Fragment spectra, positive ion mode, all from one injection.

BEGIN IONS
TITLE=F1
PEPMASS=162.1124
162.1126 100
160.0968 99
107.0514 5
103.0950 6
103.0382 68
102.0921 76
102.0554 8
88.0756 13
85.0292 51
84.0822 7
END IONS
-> Composition C7H16NO3+; not identified further. Confidence 1.00. It comes off at 13 s.
Peak formulas, by exact mass: 85.0292 C4H5O2+ (loss of C3H11NO); 88.0756 C4H10NO+ (loss of C3H6O2); 102.0554 C4H8NO2+ (loss of C3H8O); 102.0921 C5H12NO+ (loss of C2H4O2); 103.0382 C4H7O3+ (loss of C3H9N); 162.1126 C7H16NO3+ precursor

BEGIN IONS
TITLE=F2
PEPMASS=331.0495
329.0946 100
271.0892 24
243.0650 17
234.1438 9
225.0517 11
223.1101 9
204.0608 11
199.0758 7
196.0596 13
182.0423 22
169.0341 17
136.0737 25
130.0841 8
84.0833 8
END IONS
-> No confident match or formula. It comes off at 18 s.

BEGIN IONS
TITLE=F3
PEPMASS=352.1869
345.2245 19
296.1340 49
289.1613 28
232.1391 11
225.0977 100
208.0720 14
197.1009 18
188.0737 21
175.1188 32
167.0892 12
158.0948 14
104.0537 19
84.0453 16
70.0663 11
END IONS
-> Unassigned. It comes off at 186 s.

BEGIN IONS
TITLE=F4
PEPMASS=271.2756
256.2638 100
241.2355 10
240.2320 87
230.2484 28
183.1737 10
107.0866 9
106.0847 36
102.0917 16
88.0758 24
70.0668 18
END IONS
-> By mass alone: 102.0917 C5H12NO+, 88.0758 C4H10NO+. It comes off at 342 s.

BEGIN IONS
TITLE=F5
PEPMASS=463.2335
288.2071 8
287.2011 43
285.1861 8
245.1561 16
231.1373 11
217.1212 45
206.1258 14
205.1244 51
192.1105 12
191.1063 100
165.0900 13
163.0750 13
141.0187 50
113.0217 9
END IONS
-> Neutral losses: C6H8O6 to 287.2011. By mass alone: 141.0187 C6H5O4+. It comes off at 358 s.

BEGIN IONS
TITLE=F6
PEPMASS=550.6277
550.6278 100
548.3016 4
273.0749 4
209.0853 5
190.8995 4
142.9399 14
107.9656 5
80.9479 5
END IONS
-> Likely inorganic or metal-containing ion. Confidence 0.65. It comes off at 637 s.

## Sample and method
Organism: Homo sapiens
Mass spectrometer: maXis
Material: blood plasma
Clinical group: HIV-, Never MDD
Study: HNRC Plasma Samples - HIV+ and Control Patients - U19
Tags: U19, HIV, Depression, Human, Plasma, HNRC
